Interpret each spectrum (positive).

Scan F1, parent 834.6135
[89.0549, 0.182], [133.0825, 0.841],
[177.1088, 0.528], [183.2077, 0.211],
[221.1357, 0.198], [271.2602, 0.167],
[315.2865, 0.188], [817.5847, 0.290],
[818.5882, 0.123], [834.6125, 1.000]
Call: Ion formula probably C41H88NO15+. A better scan would help confirm this. Some main peaks are unassigned, so the spectrum may be mixed. Retention time: 7.4 min.

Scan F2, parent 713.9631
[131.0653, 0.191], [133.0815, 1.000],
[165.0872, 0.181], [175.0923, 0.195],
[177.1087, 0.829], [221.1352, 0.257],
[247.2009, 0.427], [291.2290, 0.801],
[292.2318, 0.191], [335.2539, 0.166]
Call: No confident match or formula. Retention time: 6.9 min.

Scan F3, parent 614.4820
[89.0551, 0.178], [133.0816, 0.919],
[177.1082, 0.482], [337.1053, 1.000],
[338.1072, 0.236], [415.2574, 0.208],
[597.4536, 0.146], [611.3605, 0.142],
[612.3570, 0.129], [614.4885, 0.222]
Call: Ion formula probably C31H68NO10+. A better scan would help confirm this. Some main peaks are unassigned, so the spectrum may be mixed. Retention time: 7.3 min.

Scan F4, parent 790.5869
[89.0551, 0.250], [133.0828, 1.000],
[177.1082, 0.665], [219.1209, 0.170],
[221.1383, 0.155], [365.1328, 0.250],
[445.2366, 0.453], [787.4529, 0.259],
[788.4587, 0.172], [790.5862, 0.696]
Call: Ion formula probably C39H84NO14+. Some main peaks are unassigned, so the spectrum may be mixed. Retention time: 7.2 min.

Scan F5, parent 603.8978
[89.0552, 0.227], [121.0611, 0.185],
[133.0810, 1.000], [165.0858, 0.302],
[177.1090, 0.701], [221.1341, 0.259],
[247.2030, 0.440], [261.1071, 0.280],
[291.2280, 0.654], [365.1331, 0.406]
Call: Unassigned. Retention time: 7.0 min.

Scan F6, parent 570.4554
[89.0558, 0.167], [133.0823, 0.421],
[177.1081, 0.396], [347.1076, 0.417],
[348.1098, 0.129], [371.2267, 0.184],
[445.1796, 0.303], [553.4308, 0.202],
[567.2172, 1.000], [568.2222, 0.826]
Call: Ion formula probably C29H64NO9+. A better scan would help confirm this. Some main peaks are unassigned, so the spectrum may be mixed. Retention time: 7.4 min.

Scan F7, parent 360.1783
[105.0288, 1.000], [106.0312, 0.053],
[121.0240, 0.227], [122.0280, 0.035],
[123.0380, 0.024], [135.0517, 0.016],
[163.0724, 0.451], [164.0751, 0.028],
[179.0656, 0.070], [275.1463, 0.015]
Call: Ion formula probably C20H26NO5+. This ion alone may not settle the call. Some main peaks are unassigned, so the spectrum may be mixed. Retention time: 7.3 min.

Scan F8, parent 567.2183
[133.0826, 0.009], [149.0551, 0.012],
[233.0748, 0.024], [347.1083, 0.177] "C16H20NaO7+",
[348.1120, 0.032], [387.1435, 0.017] "C21H23O7+ (loss of C8H13NaO3)",
[445.1803, 0.143] "C22H30NaO8+ (loss of C7H6O2)", [446.1874, 0.036],
[564.3575, 0.010], [567.2187, 1.000] "C29H36NaO10+ precursor"
Call: C29H36NaO10+; most likely C29H36O10 as [M+Na]+. No structure assigned. Retention time: 7.3 min.

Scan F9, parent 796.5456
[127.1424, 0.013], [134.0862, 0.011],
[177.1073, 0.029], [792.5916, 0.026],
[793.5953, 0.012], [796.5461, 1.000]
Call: Ion formula probably C44H79NO9P+. A better scan would help confirm this. Retention time: 7.5 min.

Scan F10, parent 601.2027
[163.0723, 0.017] "C8H12NaO2+", [233.0754, 0.215],
[234.0778, 0.021], [261.1071, 0.015],
[365.1341, 0.011] "C20H22NaO5+", [381.0920, 0.252] "C19H18NaO7+",
[382.0961, 0.051], [479.1651, 0.084] "C25H28NaO8+ (loss of C7H6O2)",
[480.1688, 0.019], [601.2019, 1.000] "C32H34NaO10+ precursor"
Call: Ion formula probably C32H34NaO10+. A better scan would help confirm this. Retention time: 7.5 min.

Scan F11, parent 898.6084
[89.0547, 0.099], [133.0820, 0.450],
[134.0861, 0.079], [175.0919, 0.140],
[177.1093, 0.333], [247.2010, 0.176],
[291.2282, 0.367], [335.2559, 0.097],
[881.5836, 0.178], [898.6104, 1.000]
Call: Ion formula probably C45H88NO16+. A better scan would help confirm this. Some main peaks are unassigned, so the spectrum may be mixed. Retention time: 7.1 min.

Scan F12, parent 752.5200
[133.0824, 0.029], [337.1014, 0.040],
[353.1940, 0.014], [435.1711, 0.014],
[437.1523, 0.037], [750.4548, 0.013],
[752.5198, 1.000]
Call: Ion formula probably C42H75NO8P+. A better scan would help confirm this. Retention time: 7.4 min.

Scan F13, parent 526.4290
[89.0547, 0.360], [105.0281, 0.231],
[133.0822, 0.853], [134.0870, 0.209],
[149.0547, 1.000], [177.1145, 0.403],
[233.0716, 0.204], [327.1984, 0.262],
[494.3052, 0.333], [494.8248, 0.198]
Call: Ion formula probably C27H60NO8+. A better scan would help confirm this. Some main peaks are unassigned, so the spectrum may be mixed. Retention time: 7.4 min.

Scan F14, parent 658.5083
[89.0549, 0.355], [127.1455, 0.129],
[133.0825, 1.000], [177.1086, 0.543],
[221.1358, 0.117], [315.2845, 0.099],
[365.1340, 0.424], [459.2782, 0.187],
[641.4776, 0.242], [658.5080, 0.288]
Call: The ion is C33H72NO11+. A better scan would help confirm this. Some main peaks are unassigned, so the spectrum may be mixed. Retention time: 7.4 min.

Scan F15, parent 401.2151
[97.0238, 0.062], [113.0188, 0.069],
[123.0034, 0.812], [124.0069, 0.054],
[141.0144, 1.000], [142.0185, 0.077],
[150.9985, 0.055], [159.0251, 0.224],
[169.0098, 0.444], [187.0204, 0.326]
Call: C20H33O8+; most likely C20H32O8 as [M+H]+. No structure assigned. Some main peaks are unassigned, so the spectrum may be mixed. Retention time: 7.3 min.

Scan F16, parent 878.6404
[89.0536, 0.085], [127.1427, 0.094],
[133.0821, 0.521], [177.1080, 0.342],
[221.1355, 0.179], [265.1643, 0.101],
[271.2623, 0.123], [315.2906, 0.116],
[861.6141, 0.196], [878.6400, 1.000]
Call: Ion formula probably C43H92NO16+. A better scan would help confirm this. Retention time: 7.3 min.

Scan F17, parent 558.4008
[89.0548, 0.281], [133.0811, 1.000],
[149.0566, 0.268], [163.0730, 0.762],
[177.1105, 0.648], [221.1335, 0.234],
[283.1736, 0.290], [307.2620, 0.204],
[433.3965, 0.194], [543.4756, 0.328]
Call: Unassigned. Retention time: 7.3 min.

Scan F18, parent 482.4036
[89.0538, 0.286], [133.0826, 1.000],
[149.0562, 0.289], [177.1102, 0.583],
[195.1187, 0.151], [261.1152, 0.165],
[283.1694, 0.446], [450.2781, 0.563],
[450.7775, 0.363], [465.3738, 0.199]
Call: The ion is C25H56NO7+. A better scan would help confirm this. Some main peaks are unassigned, so the spectrum may be mixed. Retention time: 7.4 min.

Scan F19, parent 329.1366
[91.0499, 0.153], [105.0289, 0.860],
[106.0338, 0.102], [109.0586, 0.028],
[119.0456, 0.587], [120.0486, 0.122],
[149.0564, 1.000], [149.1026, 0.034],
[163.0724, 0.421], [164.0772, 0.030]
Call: C19H21O5+; most likely C19H20O5 as [M+H]+. No structure assigned. Some main peaks are unassigned, so the spectrum may be mixed. Retention time: 6.7 min.

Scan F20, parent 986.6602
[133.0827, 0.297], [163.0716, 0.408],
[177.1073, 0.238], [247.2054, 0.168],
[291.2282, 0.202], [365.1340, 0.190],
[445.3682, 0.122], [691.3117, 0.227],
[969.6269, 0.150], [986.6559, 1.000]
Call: Ion formula probably C49H96NO18+. A better scan would help confirm this. Retention time: 7.1 min.

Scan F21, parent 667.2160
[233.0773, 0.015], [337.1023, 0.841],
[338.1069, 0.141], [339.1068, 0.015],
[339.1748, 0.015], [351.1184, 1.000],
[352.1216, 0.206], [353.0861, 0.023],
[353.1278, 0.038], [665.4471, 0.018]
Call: Tentative formulas, best first: C26H39N2O18+, score 0.22. Retention time: 6.7 min.

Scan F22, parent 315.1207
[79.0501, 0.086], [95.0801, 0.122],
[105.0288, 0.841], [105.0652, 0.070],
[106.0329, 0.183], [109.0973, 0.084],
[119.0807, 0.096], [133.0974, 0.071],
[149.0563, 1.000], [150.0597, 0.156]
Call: Ion formula probably C18H19O5+. Some main peaks are unassigned, so the spectrum may be mixed. Retention time: 7.3 min.

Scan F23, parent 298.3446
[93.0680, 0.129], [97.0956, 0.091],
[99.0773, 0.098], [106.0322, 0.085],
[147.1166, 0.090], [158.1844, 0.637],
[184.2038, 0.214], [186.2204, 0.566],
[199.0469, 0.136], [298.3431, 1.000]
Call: No confident match or formula. Retention time: 7.2 min.

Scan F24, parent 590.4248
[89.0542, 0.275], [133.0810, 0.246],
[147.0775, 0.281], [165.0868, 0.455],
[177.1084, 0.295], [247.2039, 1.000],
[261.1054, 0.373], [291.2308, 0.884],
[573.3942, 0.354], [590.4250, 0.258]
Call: The ion is C31H60NO9+. A better scan would help confirm this. Retention time: 7.3 min.

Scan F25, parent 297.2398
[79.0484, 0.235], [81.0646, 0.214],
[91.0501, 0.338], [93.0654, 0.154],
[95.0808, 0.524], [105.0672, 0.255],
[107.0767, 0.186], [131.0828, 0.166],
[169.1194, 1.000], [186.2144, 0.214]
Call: Ion formula probably C18H33O3+. A better scan would help confirm this. Some main peaks are unassigned, so the spectrum may be mixed. Retention time: 7.4 min.

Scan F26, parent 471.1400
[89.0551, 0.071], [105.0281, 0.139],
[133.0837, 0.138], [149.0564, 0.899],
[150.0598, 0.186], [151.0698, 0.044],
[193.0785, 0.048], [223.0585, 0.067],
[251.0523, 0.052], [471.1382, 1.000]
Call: Ion formula probably C23H28KO8+. A better scan would help confirm this. Some main peaks are unassigned, so the spectrum may be mixed. Retention time: 7.3 min.

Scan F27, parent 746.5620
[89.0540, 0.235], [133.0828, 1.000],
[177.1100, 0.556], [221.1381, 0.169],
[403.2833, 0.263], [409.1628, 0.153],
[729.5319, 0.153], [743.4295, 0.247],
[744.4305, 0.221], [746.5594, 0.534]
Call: Ion formula probably C37H80NO13+. A better scan would help confirm this. Some main peaks are unassigned, so the spectrum may be mixed. Retention time: 7.2 min.

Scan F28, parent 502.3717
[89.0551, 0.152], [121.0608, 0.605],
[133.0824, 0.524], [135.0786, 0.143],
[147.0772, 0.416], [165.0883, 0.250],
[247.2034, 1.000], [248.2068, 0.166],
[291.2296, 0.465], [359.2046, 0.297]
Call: The ion is C27H52NO7+. A better scan would help confirm this. Some main peaks are unassigned, so the spectrum may be mixed. Retention time: 7.4 min.

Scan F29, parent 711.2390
[163.0748, 0.067] "C10H11O2+", [231.0612, 0.079] "C11H12NaO4+",
[245.0770, 1.000] "C12H14NaO4+", [246.0831, 0.104],
[337.1017, 0.467], [338.1102, 0.156] "C18H19NaO5+•",
[365.1369, 0.312] "C22H21O5+", [366.1367, 0.141],
[395.1068, 0.104], [397.1241, 0.160] "C20H22NaO7+"
Call: Ion formula probably C38H40NaO12+. A better scan would help confirm this. Retention time: 6.7 min.

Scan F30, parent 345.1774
[91.0501, 0.205] "C2H7N2O2+", [105.0288, 1.000] "C2H5N2O3+",
[106.0300, 0.100], [119.0440, 0.562] "C3H7N2O3+",
[120.0490, 0.076], [149.0575, 0.306],
[150.0569, 0.060], [163.0708, 0.508] "C5H11N2O4+ (loss of C14H14)",
[164.0748, 0.088], [175.0709, 0.047] "C6H11N2O4+ (loss of C13H14)"
Call: Ion formula probably C19H25N2O4+. Retention time: 6.7 min.

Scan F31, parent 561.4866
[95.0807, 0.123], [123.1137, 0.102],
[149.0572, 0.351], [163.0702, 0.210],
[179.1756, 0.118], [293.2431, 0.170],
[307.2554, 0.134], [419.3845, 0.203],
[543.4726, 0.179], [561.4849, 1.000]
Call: Ion formula probably C36H65O4+. Retention time: 7.2 min.

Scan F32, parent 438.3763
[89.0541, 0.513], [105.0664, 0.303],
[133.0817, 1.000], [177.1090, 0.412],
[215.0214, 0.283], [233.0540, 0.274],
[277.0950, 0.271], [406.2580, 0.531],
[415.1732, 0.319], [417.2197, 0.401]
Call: Ion formula probably C23H52NO6+. A better scan would help confirm this. Some main peaks are unassigned, so the spectrum may be mixed. Retention time: 7.5 min.

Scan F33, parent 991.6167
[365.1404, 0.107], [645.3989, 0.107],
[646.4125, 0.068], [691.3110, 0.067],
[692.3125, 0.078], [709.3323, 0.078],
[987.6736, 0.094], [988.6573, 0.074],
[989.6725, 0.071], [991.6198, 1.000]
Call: Ion formula probably C49H92NaO18+. This ion alone may not settle the call. Retention time: 7.1 min.

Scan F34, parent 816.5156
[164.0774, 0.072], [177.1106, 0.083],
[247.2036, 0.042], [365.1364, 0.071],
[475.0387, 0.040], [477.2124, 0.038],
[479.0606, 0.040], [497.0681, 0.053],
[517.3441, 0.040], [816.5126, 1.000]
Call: Ion formula probably C46H75NO9P+. A better scan would help confirm this. Retention time: 7.2 min.

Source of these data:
Source: Homo sapiens
Instrument: maXis
Study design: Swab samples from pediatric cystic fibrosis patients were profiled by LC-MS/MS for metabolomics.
Method: maXis LC-MS/MS
Clinical group: pediatric cystic fibrosis
Data set: Pediatric CF samples
Repository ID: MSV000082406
